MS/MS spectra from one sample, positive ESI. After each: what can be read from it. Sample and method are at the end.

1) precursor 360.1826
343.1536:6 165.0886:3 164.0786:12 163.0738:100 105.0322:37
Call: [M+NH4]+ of C20H22O5; probably Di(propylene glycol) dibenzoate, CC(COCC(C)OC(=O)c1ccccc1)OC(=O)c1ccccc1 or a near isomer. Class: Benzene and substituted derivatives. Retention time: 7 s.
Possible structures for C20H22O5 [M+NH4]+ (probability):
- Di(propylene glycol) dibenzoate, CC(COCC(C)OC(=O)c1ccccc1)OC(=O)c1ccccc1: 0.31
- 2-(2-benzoyloxypropoxy)propyl benzoate, CC(COC(=O)c1ccccc1)OCC(C)OC(=O)c1ccccc1: 0.14
- 2-(1-benzoyloxypropan-2-yloxy)propyl benzoate, CC(COC(=O)c1ccccc1)OC(C)COC(=O)c1ccccc1: 0.06
- 3-(3-benzoyloxypropoxy)propyl benzoate, O=C(OCCCOCCCOC(=O)c1ccccc1)c1ccccc1: 0.04
- something else: 0.45
Peak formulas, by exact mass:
- 105.0322 = C7H5O+
- 163.0738 = C10H11O2+ (C10H15NO3 lost)
- 343.1536 = C20H23O5+ (NH3 lost)

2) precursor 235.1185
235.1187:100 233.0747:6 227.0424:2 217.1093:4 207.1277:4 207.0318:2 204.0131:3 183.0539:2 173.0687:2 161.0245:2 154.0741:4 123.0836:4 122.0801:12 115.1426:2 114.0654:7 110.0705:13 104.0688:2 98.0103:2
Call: [M+H]+ of C11H14N4O2; best candidate, uncertain: Cyclo(his-pro), O=C1C(Cc2cnc[nH]2)N=C(O)C2CCCN12. Retention time: 18 s.
Possible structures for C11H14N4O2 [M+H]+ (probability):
- Cyclo(his-pro), O=C1C(Cc2cnc[nH]2)N=C(O)C2CCCN12: 0.58
- something else: 0.42
Peak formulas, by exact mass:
- 110.0705 = C5H8N3+ (C6H7NO2 lost)
- 114.0654 = C4H8N3O+ (C7H7NO lost)
- 173.0687 = C10H9N2O+ (CH6N2O lost)
- 217.1093 = C11H13N4O+ (H2O lost)
- 235.1187 = C11H15N4O2+ precursor

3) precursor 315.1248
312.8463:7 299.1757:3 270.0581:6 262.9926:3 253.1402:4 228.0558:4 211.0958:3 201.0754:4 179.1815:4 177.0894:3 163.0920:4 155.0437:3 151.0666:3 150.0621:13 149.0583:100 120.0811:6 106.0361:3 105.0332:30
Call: [M+H]+ of C18H18O5, probably Diethylene glycol dibenzoate, O=C(OCCOCCOC(=O)c1ccccc1)c1ccccc1. Retention time: 33 s.
Possible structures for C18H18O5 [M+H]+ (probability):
- Diethylene glycol dibenzoate, O=C(OCCOCCOC(=O)c1ccccc1)c1ccccc1: 0.85
- something else: 0.15
Peak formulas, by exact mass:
- 105.0332 = C7H5O+ benzoyl
- 149.0583 = C9H9O2+ (*CCOC(=O)c1ccccc1)

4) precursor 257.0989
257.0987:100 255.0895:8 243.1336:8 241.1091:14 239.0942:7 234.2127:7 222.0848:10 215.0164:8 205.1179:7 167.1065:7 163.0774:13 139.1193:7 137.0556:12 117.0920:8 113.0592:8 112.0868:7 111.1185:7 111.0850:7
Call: Tentative composition C11H14N4NaO2+. This scan alone may not settle the call. Retention time: 135 s.

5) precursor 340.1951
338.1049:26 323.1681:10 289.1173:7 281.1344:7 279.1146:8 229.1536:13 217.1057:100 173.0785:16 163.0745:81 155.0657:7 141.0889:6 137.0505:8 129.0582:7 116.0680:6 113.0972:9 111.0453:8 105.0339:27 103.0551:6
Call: Tentative composition C14H30NO8+. Retention time: 159 s.

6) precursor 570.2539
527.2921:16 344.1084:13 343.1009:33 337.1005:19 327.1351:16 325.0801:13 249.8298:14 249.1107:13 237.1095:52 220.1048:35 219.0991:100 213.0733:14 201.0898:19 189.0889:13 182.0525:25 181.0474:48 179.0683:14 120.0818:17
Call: C27H40NO12+; most likely C27H36O12 as [M+NH4]+. No structure assigned. This scan alone may not settle the call. Retention time: 162 s.
Peak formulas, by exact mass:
- 179.0683 = C10H11O3+
- 181.0474 = C9H9O4+
- 189.0889 = C12H13O2+
- 201.0898 = C13H13O2+
- 213.0733 = C10H13O5+
- 219.0991 = C13H15O3+
- 237.1095 = C13H17O4+
- 249.1107 = C14H17O4+
- 343.1009 = C15H19O9+

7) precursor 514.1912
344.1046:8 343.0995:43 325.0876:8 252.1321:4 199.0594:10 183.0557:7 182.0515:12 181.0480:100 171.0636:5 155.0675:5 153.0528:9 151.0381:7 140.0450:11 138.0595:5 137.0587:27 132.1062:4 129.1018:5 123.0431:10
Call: [M+NH4]+ of C23H28O12; a weak lead is COc1cc(CO)ccc1OC1OC(COC(=O)c2cc(OC)c(O)c(OC)c2)C(O)C(O)C1O or something close to it. Class: Tannins. Retention time: 169 s.
Possible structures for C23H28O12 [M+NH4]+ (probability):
- COc1cc(CO)ccc1OC1OC(COC(=O)c2cc(OC)c(O)c(OC)c2)C(O)C(O)C1O: 0.54
- something else: 0.46
Peak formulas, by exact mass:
- 123.0431 = C7H7O2+
- 137.0587 = C8H9O2+
- 151.0381 = C8H7O3+
- 153.0528 = C8H9O3+
- 171.0636 = C8H11O4+
- 181.0480 = C9H9O4+
- 199.0594 = C9H11O5+
- 325.0876 = C15H17O8+ (C8H15NO4 lost)
- 343.0995 = C15H19O9+ (C8H13NO3 lost)

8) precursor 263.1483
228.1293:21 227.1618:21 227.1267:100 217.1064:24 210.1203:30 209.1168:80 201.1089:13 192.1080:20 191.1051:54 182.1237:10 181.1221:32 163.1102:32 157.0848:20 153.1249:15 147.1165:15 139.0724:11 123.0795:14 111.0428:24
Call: Tentative composition C12H23O6+. Retention time: 197 s.
Peak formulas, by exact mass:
- 111.0428 = C6H7O2+ (C6H16O4 lost)
- 123.0795 = C8H11O+ (C4H12O5 lost)
- 147.1165 = C11H15+ (CH8O6 lost)
- 153.1249 = C10H17O+ (C2H6O5 lost)
- 157.0848 = C8H13O3+ (C4H10O3 lost)
- 163.1102 = C11H15O+ (CH8O5 lost)
- 181.1221 = C11H17O2+ (CH6O4 lost)
- 191.1051 = C12H15O2+ (H8O4 lost)
- 201.1089 = C10H17O4+ (C2H6O2 lost)
- 209.1168 = C12H17O3+ (3 H2O lost)
- 217.1064 = C10H17O5+ (C2H6O lost)
- 227.1267 = C12H19O4+ (2 H2O lost)

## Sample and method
Organism or sample type: Homo sapiens
Acquired on: maXis
Study design: Skin swabs from two human subjects were collected over a grid of body sites and time points to map molecules across the skin surface. Beauty products, chemical standards, cosmetic ingredients, human cells and microbe extracts were run as references for molecular networking.
Material: skin swab
Dataset: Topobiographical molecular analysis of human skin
